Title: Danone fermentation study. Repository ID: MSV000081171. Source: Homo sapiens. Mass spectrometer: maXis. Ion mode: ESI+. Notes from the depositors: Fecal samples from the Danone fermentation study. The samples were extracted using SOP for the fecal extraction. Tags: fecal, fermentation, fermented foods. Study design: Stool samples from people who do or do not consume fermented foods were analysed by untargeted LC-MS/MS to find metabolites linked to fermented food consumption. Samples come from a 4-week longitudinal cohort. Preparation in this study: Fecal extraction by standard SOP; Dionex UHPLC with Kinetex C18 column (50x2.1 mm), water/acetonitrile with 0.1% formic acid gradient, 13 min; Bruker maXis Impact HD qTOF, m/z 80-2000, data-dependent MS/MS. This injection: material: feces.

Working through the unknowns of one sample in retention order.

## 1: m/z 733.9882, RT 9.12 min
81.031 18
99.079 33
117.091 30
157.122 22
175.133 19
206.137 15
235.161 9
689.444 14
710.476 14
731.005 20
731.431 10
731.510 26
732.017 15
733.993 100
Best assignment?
Small ions: 157.122 C9H17O2+.

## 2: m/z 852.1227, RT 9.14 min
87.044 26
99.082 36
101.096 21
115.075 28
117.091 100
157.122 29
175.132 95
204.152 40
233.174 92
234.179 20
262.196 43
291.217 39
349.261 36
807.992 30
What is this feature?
Small ions: 157.122 C9H17O2+, 117.091 C6H13O2+, 115.075 C6H11O2+, 101.096 C6H13O+, 87.044 C4H7O2+.

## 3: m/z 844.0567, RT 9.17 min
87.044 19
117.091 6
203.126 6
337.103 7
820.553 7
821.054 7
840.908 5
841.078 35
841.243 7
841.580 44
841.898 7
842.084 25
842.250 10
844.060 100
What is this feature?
Small ions: 117.091 C6H13O2+, 87.044 C4H7O2+.

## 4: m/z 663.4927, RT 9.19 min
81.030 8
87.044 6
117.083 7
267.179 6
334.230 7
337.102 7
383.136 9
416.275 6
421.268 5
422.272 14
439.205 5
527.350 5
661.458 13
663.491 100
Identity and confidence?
Ion formula probably C36H68N2NaO7+. This scan alone may not settle the call.

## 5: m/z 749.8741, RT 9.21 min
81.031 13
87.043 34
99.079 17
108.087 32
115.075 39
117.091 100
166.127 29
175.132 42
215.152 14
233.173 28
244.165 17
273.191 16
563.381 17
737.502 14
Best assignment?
Small ions: 117.091 C6H13O2+, 115.075 C6H11O2+, 87.043 C4H7O2+.

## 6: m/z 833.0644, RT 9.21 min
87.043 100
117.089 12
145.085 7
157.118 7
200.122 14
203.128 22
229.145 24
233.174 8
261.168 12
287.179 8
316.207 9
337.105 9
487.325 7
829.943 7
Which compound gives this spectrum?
Small ions: 145.085 C7H13O3+, 87.043 C4H7O2+.

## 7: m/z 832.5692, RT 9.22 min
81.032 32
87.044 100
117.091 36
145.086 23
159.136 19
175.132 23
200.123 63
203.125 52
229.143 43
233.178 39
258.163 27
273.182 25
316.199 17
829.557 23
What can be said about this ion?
Small ions: 145.086 C7H13O3+, 117.091 C6H13O2+, 87.044 C4H7O2+.

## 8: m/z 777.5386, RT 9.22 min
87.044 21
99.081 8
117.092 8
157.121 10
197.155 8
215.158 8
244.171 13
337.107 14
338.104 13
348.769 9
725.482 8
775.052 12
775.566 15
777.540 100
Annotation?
Small ions: 99.081 C6H11O+, 87.044 C4H7O2+.

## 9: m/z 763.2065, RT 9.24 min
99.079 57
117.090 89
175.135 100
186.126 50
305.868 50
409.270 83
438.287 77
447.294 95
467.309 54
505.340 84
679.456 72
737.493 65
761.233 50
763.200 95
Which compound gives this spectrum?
Ion formula probably C33H40NaO19+. This scan alone may not settle the call.

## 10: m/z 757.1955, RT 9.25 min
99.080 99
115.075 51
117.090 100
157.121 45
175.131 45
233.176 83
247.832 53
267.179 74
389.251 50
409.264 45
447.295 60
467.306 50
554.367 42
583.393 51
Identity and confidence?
Small ions: 115.075 C6H11O2+, 99.080 C6H11O+.

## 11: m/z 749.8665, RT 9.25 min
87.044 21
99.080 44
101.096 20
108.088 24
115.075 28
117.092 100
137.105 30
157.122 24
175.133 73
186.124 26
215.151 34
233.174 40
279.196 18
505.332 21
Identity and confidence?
Small ions: 157.122 C9H17O2+, 115.075 C6H11O2+, 101.096 C6H13O+, 87.044 C4H7O2+.

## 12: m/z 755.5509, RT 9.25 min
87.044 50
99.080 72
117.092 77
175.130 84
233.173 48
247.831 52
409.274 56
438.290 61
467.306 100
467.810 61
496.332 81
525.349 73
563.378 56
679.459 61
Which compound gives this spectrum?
Small ions: 99.080 C6H11O+, 87.044 C4H7O2+.

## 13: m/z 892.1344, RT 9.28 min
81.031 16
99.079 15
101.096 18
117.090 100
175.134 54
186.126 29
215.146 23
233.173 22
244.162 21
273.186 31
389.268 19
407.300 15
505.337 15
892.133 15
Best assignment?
Small ions: 101.096 C6H13O+.

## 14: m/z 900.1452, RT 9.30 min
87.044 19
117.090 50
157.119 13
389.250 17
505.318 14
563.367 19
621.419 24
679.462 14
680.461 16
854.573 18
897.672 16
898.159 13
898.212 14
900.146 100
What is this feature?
Small ions: 117.090 C6H13O2+, 87.044 C4H7O2+.

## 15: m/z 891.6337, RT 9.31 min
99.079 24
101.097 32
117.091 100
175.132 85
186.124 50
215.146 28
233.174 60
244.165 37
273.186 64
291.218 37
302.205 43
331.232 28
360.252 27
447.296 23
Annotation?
Small ions: 117.091 C6H13O2+.

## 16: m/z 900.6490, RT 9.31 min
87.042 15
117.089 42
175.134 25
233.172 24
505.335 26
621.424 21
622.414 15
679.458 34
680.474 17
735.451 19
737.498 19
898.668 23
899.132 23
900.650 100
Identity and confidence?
Unknown.

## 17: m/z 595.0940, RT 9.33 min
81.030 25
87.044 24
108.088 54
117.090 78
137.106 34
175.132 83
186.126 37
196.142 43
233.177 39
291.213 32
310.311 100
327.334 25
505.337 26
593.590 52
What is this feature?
Small ions: 87.044 C4H7O2+.

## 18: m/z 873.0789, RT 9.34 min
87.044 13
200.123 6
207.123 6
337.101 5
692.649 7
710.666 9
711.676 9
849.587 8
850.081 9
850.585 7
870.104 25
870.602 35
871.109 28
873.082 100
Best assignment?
Small ions: 87.044 C4H7O2+.

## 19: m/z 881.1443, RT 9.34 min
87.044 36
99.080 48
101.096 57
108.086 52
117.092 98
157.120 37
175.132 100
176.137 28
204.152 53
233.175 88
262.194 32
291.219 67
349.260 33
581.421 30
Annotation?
Small ions: 101.096 C6H13O+, 99.080 C6H11O+, 87.044 C4H7O2+.

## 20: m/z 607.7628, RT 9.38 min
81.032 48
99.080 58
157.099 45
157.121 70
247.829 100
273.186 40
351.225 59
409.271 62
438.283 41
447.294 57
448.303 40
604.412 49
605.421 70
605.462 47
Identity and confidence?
Small ions: 99.080 C6H11O+.

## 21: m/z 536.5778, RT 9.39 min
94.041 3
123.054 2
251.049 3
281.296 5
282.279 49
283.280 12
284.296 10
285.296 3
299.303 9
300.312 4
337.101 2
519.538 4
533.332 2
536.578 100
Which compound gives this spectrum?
Ion formula probably C36H74NO+. This scan alone may not settle the call.
Annotated peaks: 282.279 C18H36NO+ | 536.578 C36H74NO+ precursor
Chance of each structure for C36H73NO [M+H]+: N-octadecyloctadecanamide, CCCCCCCCCCCCCCCCCCNC(=O)CCCCCCCCCCCCCCCCC 0.15 | N-octadecyloctadecan-1-imine oxide, CCCCCCCCCCCCCCCCCC=[N+]([O-])CCCCCCCCCCCCCCCCCC 0.04 | not listed 0.81

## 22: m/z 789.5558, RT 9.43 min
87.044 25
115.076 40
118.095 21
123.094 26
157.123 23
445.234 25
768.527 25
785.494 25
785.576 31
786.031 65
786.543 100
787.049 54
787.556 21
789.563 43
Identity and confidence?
Small ions: 115.076 C6H11O2+, 87.044 C4H7O2+.

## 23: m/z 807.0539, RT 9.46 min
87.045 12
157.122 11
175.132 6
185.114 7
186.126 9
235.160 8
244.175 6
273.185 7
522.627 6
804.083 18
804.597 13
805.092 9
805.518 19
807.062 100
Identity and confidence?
Small ions: 157.122 C9H17O2+.

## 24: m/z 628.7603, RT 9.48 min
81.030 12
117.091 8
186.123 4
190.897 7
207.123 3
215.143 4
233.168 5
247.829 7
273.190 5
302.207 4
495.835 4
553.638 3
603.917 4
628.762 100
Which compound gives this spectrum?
Likely inorganic or metal-containing ion. This scan alone may not settle the call.

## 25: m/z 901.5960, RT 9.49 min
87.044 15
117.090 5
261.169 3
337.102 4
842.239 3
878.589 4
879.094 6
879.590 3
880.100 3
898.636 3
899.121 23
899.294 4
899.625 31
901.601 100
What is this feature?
Small ions: 117.090 C6H13O2+, 87.044 C4H7O2+.

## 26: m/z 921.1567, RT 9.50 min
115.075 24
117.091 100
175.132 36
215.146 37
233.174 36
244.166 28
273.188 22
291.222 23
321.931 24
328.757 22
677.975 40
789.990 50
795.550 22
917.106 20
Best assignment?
Small ions: 115.075 C6H11O2+.

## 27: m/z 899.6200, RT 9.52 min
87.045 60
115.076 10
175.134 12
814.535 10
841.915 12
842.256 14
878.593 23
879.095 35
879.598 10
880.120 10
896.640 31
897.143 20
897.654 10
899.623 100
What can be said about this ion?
Unknown.

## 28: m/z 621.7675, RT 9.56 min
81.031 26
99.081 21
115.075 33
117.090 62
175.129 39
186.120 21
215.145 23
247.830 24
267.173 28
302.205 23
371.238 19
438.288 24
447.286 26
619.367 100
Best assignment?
Small ions: 117.090 C6H13O2+, 115.075 C6H11O2+.

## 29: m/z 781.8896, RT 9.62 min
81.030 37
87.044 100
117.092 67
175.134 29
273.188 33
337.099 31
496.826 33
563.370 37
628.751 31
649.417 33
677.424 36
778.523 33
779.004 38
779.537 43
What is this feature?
Small ions: 87.044 C4H7O2+.
